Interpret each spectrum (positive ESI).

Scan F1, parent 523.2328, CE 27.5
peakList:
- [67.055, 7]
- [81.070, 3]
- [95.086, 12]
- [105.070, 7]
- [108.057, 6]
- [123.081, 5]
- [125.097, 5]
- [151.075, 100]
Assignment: Candidate ion formulas, none certain: C30H35O8+ (67% of fragment height). Assuming C30H35O8+: fragment formulas: 151.075 C9H11O2+, 125.097 C8H13O+, 123.081 C8H11O+, 105.070 C8H9+, 95.086 C7H11+, 67.055 C5H7+. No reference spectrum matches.

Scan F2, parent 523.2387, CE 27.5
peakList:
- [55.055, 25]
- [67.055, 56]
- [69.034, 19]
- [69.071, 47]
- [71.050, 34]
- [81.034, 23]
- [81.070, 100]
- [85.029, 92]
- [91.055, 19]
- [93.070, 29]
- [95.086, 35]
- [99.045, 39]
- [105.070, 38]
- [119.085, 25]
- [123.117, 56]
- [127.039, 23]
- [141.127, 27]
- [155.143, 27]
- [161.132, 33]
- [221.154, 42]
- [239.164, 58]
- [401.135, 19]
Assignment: Ion C23H39O13+, likely [M+H]+ of C23H38O13; structure open. (p = 0.78).
Peak formulas, by exact mass: 55.055 C4H7+; 67.055 C5H7+; 69.034 C4H5O+; 69.071 C5H9+; 71.050 C4H7O+; 81.034 C5H5O+; 81.070 C6H9+; 85.029 C4H5O2+; 91.055 C7H7+; 93.070 C7H9+; 95.086 C7H11+; 99.045 C5H7O2+; 105.070 C8H9+; 119.085 C9H11+; 123.117 C9H15+; 127.039 C6H7O3+; 141.127 C9H17O+; 155.143 C10H19O+; 161.132 C12H17+; 221.154 C14H21O2+; 239.164 C14H23O3+

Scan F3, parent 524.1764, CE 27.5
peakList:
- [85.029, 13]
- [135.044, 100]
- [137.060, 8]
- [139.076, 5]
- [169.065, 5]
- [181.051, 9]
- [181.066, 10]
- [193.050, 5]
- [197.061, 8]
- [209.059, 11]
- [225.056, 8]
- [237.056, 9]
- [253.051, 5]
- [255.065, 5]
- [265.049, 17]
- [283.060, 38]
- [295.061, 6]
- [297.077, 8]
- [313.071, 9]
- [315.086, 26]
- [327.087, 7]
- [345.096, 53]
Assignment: Ion C24H30NO12+, likely [M+NH4]+ of C24H26O12; structure open. (p = 0.79).
Peak formulas, by exact mass: 85.029 C4H5O2+; 135.044 C8H7O2+; 137.060 C8H9O2+; 139.076 C8H11O2+; 169.065 C12H9O+; 181.051 C9H9O4+; 181.066 C13H9O+; 193.050 C10H9O4+; 197.061 C13H9O2+; 209.059 C14H9O2+; 255.065 C15H11O4+; 265.049 C16H9O4+; 283.060 C16H11O5+; 297.077 C17H13O5+; 313.071 C17H13O6+; 315.086 C17H15O6+; 327.087 C18H15O6+; 345.096 C18H17O7+

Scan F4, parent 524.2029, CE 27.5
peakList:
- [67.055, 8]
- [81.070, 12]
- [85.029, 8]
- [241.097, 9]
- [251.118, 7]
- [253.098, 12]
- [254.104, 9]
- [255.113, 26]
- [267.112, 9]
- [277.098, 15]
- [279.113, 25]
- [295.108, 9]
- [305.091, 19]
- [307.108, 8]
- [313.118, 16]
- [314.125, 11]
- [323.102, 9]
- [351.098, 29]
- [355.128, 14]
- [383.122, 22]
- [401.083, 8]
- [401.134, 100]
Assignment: Low-mass fragments fit 85.029 C4H5O2+, 81.070 C6H9+. No confident formula. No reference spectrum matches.

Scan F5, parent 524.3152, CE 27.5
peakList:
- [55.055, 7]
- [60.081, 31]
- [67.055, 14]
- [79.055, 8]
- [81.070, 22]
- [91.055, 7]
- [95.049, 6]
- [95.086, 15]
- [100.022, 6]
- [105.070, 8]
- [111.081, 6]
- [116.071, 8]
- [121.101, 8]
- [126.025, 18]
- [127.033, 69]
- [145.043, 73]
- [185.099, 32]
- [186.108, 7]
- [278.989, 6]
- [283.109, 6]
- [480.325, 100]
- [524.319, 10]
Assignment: Mass differences fit CO2 to 480.325. Low-mass fragments fit 121.101 C9H13+, 116.071 C5H10NO2+, 111.081 C7H11O+, 105.070 C8H9+, 95.086 C7H11+, 95.049 C6H7O+, 91.055 C7H7+, 81.070 C6H9+. Candidate ion formulas, none certain: C27H46N3O5S+ (73% of fragment height). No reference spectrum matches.

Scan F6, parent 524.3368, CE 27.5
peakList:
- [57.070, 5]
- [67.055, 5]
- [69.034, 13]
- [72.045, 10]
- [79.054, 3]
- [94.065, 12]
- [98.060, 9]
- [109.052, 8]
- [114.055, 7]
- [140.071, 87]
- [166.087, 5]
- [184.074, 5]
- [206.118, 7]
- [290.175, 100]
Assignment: Candidate ion formulas, none certain: C32H46NO5+ (79% of fragment height). Assuming C32H46NO5+: assigned ions: 290.175 C17H24NO3+, 206.118 C12H16NO2+, 166.087 C9H12NO2+, 140.071 C7H10NO2+, 114.055 C5H8NO2+, 98.060 C5H8NO+, 94.065 C6H8N+, 72.045 C3H6NO+, 69.034 C4H5O+, 67.055 C5H7+, 57.070 C4H9+. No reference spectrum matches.

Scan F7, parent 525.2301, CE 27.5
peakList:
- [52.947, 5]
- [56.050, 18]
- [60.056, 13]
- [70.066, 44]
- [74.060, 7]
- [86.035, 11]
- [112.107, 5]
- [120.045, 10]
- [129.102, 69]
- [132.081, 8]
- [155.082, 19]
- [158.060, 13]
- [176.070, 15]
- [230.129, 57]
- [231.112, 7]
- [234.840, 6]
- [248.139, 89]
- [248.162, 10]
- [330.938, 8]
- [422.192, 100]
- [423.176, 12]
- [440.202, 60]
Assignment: Low-mass fragments fit 155.082 C7H11N2O2+, 132.081 C9H10N+, 129.102 C6H13N2O+, 74.060 C3H8NO+. No confident formula. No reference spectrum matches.

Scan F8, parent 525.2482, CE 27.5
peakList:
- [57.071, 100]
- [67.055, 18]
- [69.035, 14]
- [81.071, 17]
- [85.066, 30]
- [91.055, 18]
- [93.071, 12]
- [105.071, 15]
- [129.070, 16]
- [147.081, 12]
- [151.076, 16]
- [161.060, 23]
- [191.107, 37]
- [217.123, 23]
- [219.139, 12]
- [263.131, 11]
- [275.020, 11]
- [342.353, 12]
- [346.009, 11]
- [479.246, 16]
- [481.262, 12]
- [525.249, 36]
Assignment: Ion C30H37O8+, likely [M+H]+ of C30H36O8; structure open. (p = 0.72).
Peak formulas, by exact mass: 57.071 C4H9+; 67.055 C5H7+; 69.035 C4H5O+; 81.071 C6H9+; 85.066 C5H9O+; 91.055 C7H7+; 93.071 C7H9+; 105.071 C8H9+; 129.070 C10H9+; 147.081 C10H11O+; 151.076 C9H11O2+; 161.060 C10H9O2+; 191.107 C12H15O2+; 217.123 C14H17O2+; 219.139 C14H19O2+; 525.249 C30H37O8+ (precursor)
Candidates for C30H36O8 [M+H]+, with the chance of each: 0.44 Aurisin K, CC1C2C(OC3(O)C(=O)C4=C(O)C(=O)C5C(C5(C)C)C4(C)C(C)C23)C(=O)C2=C(O)C(=O)C3C(C3(C)C)C21C; 0.56 not listed

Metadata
Study organism: Ginkgo biloba
Instrument: Q Exactive
Project: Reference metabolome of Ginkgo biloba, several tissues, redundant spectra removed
